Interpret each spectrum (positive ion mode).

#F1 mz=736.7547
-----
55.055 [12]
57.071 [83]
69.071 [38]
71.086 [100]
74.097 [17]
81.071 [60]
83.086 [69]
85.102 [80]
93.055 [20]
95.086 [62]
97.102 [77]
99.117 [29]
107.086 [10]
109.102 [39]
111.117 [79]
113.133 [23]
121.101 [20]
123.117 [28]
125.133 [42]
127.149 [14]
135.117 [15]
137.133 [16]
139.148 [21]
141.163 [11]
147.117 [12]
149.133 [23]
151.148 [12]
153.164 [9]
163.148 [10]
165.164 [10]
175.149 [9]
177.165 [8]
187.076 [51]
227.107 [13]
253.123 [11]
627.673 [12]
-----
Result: Tentative composition C48H98NO3+. Confidence 0.63. Retention 38.4 min.
Peaks: m/z 177.165 C13H21+; m/z 175.149 C13H19+; m/z 165.164 C12H21+; m/z 153.164 C11H21+; m/z 151.148 C11H19+; m/z 149.133 C11H17+; m/z 147.117 C11H15+; m/z 141.163 C10H21+; m/z 139.148 C10H19+; m/z 137.133 C10H17+; m/z 135.117 C10H15+; m/z 127.149 C9H19+; m/z 125.133 C9H17+; m/z 123.117 C9H15+; m/z 121.101 C9H13+; m/z 113.133 C8H17+; m/z 111.117 C8H15+; m/z 109.102 C8H13+; m/z 107.086 C8H11+; m/z 99.117 C7H15+; m/z 97.102 C7H13+; m/z 95.086 C7H11+; m/z 93.055 C3H9O3+; m/z 85.102 C6H13+; m/z 83.086 C6H11+; m/z 81.071 C6H9+; m/z 71.086 C5H11+; m/z 69.071 C5H9+; m/z 57.071 C4H9+; m/z 55.055 C4H7+

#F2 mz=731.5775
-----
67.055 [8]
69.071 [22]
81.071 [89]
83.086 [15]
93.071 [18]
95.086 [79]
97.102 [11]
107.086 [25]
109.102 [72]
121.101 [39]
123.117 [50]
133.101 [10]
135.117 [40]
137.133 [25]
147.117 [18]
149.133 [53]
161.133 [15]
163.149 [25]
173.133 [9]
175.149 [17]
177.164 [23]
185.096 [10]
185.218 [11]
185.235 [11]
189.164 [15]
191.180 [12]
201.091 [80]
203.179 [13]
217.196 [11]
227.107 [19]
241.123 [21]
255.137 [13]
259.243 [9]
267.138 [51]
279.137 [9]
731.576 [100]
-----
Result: Tentative composition C52H75O2+. Confidence 0.70. Retention 38.5 min.
Peaks: m/z 731.576 C52H75O2+ (precursor); m/z 259.243 C19H31+; m/z 241.123 C16H17O2+; m/z 227.107 C15H15O2+; m/z 217.196 C16H25+; m/z 203.179 C15H23+; m/z 201.091 C13H13O2+; m/z 191.180 C14H23+; m/z 189.164 C14H21+; m/z 185.096 C13H13O+; m/z 177.164 C13H21+; m/z 175.149 C13H19+; m/z 173.133 C13H17+; m/z 163.149 C12H19+; m/z 161.133 C12H17+; m/z 149.133 C11H17+; m/z 147.117 C11H15+; m/z 137.133 C10H17+; m/z 135.117 C10H15+; m/z 133.101 C10H13+; m/z 123.117 C9H15+; m/z 121.101 C9H13+; m/z 109.102 C8H13+; m/z 107.086 C8H11+; m/z 97.102 C7H13+; m/z 95.086 C7H11+; m/z 93.071 C7H9+; m/z 83.086 C6H11+; m/z 81.071 C6H9+; m/z 69.071 C5H9+; m/z 67.055 C5H7+
Possible structures for C52H74O2 [M+H]+ (probability): Methylmenaquinone MMK-8, CC(C)=CCCC(C)=CCCC(C)=CCCC(C)=CCCC(C)=CCCC(C)=CCCC(C)=CCCC(C)=CCC1=C(C)C(=O)c2c(C)cccc2C1=O 14%; CC(C)=CCCC(C)=CCCC(C)=CCCC(C)=CCCC(C)=CCCC(C)=CCCC(C)=CCCC(C)=CCC1=CC(=O)c2c(C)ccc(C)c2C1=O 12%; not listed 74%

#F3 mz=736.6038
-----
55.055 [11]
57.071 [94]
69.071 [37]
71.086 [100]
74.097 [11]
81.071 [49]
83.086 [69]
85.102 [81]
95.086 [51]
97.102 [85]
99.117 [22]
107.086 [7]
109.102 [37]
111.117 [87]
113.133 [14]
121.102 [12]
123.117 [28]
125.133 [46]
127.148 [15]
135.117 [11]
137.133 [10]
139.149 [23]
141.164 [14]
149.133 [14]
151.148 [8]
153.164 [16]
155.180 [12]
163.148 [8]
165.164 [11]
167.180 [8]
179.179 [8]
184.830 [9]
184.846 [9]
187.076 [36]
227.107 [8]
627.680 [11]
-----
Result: By mass alone: 165.164 C12H21+, 155.180 C11H23+, 153.164 C11H21+, 149.133 C11H17+, 139.149 C10H19+, 135.117 C10H15+, 127.148 C9H19+, 125.133 C9H17+, 121.102 C9H13+, 113.133 C8H17+, 111.117 C8H15+, 109.102 C8H13+, 107.086 C8H11+, 99.117 C7H15+, 97.102 C7H13+, 95.086 C7H11+, 85.102 C6H13+, 83.086 C6H11+, 81.071 C6H9+, 71.086 C5H11+, 69.071 C5H9+. Retention 38.5 min.

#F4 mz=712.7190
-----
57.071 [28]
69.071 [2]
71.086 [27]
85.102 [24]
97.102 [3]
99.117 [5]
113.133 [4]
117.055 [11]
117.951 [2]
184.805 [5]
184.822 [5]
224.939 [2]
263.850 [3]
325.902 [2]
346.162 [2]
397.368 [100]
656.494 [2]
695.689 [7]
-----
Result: Composition C45H94NO4+; not identified further. Some main peaks are unassigned, so the spectrum may be mixed. Retention 38.5 min.

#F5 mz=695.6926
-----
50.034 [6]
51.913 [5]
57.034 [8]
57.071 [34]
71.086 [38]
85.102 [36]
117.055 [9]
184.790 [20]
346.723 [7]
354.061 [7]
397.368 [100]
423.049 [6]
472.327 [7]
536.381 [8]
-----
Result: Tentative composition C45H91O4+. Retention 38.5 min.

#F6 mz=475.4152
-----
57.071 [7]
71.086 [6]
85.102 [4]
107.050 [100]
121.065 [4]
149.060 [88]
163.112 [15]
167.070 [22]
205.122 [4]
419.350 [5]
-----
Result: [M+H]+ of C31H54O3; probably octadecyl 3-(3-tert-butyl-4-hydroxyphenyl)propanoate, CCCCCCCCCCCCCCCCCCOC(=O)CCc1ccc(O)c(C(C)(C)C)c1 or a near isomer. Confidence 0.71. Retention 38.5 min.
Peaks: m/z 205.122 C13H17O2+; m/z 167.070 C9H11O3+; m/z 149.060 C9H9O2+; m/z 121.065 C8H9O+; m/z 107.050 C7H7O+; m/z 71.086 C5H11+; m/z 57.071 C4H9+
Possible structures for C31H54O3 [M+H]+ (probability): octadecyl 3-(3-tert-butyl-4-hydroxyphenyl)propanoate, CCCCCCCCCCCCCCCCCCOC(=O)CCc1ccc(O)c(C(C)(C)C)c1 71%; tetradecyl 3-(3,5-ditert-butyl-4-hydroxyphenyl)propanoate, CCCCCCCCCCCCCCOC(=O)CCc1cc(C(C)(C)C)c(O)c(C(C)(C)C)c1 4%; not listed 25%

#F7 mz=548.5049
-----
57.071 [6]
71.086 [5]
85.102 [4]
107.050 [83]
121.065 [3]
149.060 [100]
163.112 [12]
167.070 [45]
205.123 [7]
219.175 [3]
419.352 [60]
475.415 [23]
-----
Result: [M+NH4]+ of C35H62O3; probably Irganox 1076, CCCCCCCCCCCCCCCCCCOC(=O)CCc1cc(C(C)(C)C)c(O)c(C(C)(C)C)c1 or a near isomer. Confidence 0.73. Retention 38.5 min.
Peaks: m/z 205.123 C13H17O2+; m/z 167.070 C9H11O3+; m/z 163.112 C11H15O+; m/z 149.060 C9H9O2+; m/z 107.050 C7H7O+; m/z 85.102 C6H13+; m/z 71.086 C5H11+; m/z 57.071 C4H9+
Possible structures for C35H62O3 [M+NH4]+ (probability): Irganox 1076, CCCCCCCCCCCCCCCCCCOC(=O)CCc1cc(C(C)(C)C)c(O)c(C(C)(C)C)c1 73%; octadecyl 3-(2,3-ditert-butyl-4-hydroxyphenyl)propanoate, CCCCCCCCCCCCCCCCCCOC(=O)CCc1ccc(O)c(C(C)(C)C)c1C(C)(C)C 5%; not listed 22%

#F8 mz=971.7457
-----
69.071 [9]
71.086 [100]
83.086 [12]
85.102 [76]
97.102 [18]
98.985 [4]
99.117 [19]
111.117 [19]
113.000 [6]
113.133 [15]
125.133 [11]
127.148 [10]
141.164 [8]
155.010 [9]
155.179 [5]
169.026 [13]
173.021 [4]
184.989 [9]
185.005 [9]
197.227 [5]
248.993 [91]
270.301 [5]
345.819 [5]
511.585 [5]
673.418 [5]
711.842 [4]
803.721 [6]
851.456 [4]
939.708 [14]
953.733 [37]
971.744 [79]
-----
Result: By mass alone: 127.148 C9H19+, 125.133 C9H17+, 113.133 C8H17+, 111.117 C8H15+, 99.117 C7H15+, 97.102 C7H13+, 85.102 C6H13+, 83.086 C6H11+, 71.086 C5H11+, 69.071 C5H9+. Retention 38.6 min.

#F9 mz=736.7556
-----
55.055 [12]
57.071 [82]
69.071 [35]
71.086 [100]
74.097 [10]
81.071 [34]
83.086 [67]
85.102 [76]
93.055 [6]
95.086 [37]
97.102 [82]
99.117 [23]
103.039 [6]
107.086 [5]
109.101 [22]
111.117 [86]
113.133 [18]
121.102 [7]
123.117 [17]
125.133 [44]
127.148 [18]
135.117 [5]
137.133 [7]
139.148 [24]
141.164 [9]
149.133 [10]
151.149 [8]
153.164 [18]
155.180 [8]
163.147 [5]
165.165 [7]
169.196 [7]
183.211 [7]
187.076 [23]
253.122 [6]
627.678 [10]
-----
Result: Tentative composition C48H98NO3+. Confidence 0.63. Retention 38.6 min.
Peaks: m/z 183.211 C13H27+; m/z 169.196 C12H25+; m/z 165.165 C12H21+; m/z 155.180 C11H23+; m/z 153.164 C11H21+; m/z 151.149 C11H19+; m/z 149.133 C11H17+; m/z 141.164 C10H21+; m/z 139.148 C10H19+; m/z 137.133 C10H17+; m/z 135.117 C10H15+; m/z 127.148 C9H19+; m/z 125.133 C9H17+; m/z 123.117 C9H15+; m/z 121.102 C9H13+; m/z 113.133 C8H17+; m/z 111.117 C8H15+; m/z 109.101 C8H13+; m/z 107.086 C8H11+; m/z 103.039 C4H7O3+; m/z 99.117 C7H15+; m/z 97.102 C7H13+; m/z 95.086 C7H11+; m/z 93.055 C3H9O3+; m/z 85.102 C6H13+; m/z 83.086 C6H11+; m/z 81.071 C6H9+; m/z 71.086 C5H11+; m/z 69.071 C5H9+; m/z 57.071 C4H9+; m/z 55.055 C4H7+

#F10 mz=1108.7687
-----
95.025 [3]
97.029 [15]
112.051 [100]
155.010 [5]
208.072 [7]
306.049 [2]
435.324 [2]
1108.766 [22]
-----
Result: By mass alone: 112.051 C4H6N3O+, 97.029 C5H5O2+. Retention 38.6 min.

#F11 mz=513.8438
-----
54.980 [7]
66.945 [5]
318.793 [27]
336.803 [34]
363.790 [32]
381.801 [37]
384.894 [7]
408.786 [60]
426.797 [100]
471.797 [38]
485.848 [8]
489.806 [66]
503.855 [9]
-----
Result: Reads as inorganic or metal-containing ion. Confidence 0.80. Retention 38.6 min.

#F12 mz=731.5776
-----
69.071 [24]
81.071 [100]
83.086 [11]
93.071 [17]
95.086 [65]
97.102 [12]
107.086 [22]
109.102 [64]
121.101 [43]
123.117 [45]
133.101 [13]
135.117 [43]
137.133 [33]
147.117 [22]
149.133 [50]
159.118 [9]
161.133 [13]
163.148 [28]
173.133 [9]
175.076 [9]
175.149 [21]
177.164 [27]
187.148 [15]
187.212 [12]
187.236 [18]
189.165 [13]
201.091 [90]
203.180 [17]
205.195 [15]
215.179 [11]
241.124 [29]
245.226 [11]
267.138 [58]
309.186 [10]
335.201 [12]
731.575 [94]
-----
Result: By mass alone: 173.133 C13H17+, 161.133 C12H17+, 159.118 C12H15+, 147.117 C11H15+, 137.133 C10H17+, 123.117 C9H15+, 121.101 C9H13+, 109.102 C8H13+, 107.086 C8H11+, 97.102 C7H13+, 95.086 C7H11+, 93.071 C7H9+, 83.086 C6H11+, 81.071 C6H9+, 69.071 C5H9+. Retention 38.6 min.

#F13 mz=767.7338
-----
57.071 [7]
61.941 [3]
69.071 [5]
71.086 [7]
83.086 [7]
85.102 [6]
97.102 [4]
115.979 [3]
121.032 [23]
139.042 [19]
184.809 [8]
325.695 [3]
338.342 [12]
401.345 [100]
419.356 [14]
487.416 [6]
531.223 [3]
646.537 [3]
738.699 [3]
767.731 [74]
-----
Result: By mass alone: 85.102 C6H13+, 83.086 C6H11+, 71.086 C5H11+. Retention 38.6 min.

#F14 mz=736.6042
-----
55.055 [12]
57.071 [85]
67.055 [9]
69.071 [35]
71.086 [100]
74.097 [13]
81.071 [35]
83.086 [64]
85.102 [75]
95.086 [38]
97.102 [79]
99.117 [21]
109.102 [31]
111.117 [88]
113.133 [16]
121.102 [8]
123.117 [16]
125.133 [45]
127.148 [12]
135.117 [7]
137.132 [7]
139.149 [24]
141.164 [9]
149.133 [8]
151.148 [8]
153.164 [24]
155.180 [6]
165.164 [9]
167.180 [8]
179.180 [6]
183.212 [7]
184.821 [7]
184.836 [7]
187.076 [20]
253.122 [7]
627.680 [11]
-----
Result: By mass alone: 167.180 C12H23+, 165.164 C12H21+, 155.180 C11H23+, 153.164 C11H21+, 149.133 C11H17+, 139.149 C10H19+, 135.117 C10H15+, 127.148 C9H19+, 125.133 C9H17+, 123.117 C9H15+, 121.102 C9H13+, 113.133 C8H17+, 111.117 C8H15+, 109.102 C8H13+, 99.117 C7H15+, 97.102 C7H13+, 95.086 C7H11+, 85.102 C6H13+, 83.086 C6H11+, 81.071 C6H9+, 74.097 C4H12N+, 71.086 C5H11+, 67.055 C5H7+. Retention 38.6 min.

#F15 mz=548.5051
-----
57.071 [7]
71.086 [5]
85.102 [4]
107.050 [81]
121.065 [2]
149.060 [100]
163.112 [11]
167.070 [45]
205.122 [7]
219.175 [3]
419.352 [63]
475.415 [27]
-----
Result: [M+NH4]+ of C35H62O3; probably Irganox 1076, CCCCCCCCCCCCCCCCCCOC(=O)CCc1cc(C(C)(C)C)c(O)c(C(C)(C)C)c1 or a near isomer. Confidence 0.73. Retention 38.7 min.
Peaks: m/z 205.122 C13H17O2+; m/z 167.070 C9H11O3+; m/z 163.112 C11H15O+; m/z 149.060 C9H9O2+; m/z 107.050 C7H7O+; m/z 85.102 C6H13+; m/z 71.086 C5H11+; m/z 57.071 C4H9+
Possible structures for C35H62O3 [M+NH4]+ (probability): Irganox 1076, CCCCCCCCCCCCCCCCCCOC(=O)CCc1cc(C(C)(C)C)c(O)c(C(C)(C)C)c1 73%; octadecyl 3-(2,3-ditert-butyl-4-hydroxyphenyl)propanoate, CCCCCCCCCCCCCCCCCCOC(=O)CCc1ccc(O)c(C(C)(C)C)c1C(C)(C)C 5%; not listed 22%

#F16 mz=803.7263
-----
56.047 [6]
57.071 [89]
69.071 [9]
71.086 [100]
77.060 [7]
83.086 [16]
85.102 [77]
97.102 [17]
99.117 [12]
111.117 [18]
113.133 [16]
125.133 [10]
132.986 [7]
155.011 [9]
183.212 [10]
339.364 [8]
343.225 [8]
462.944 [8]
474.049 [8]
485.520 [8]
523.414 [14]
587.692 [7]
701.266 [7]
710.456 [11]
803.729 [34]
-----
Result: Tentative composition C48H100O6P+. Confidence 0.56. Retention 38.7 min.
Peaks: m/z 803.729 C48H100O6P+ (precursor); m/z 523.414 C28H60O6P+; m/z 339.364 C23H47O+; m/z 183.212 C13H27+; m/z 155.011 C3H8O5P+; m/z 125.133 C9H17+; m/z 113.133 C8H17+; m/z 111.117 C8H15+; m/z 99.117 C7H15+; m/z 97.102 C7H13+; m/z 85.102 C6H13+; m/z 83.086 C6H11+; m/z 77.060 C3H9O2+; m/z 71.086 C5H11+; m/z 69.071 C5H9+; m/z 57.071 C4H9+

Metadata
Species: Halapricum desulfurican
Instrument: Q Exactive
Study design: Intact polar lipids of haloarchaea isolated from hypersaline lakes were profiled by LC-MS/MS. Each species or strain was run once, so the design compares organisms without replicates.
Material: archaeal cells, intact polar lipids
Strain: HSR12-1
Study: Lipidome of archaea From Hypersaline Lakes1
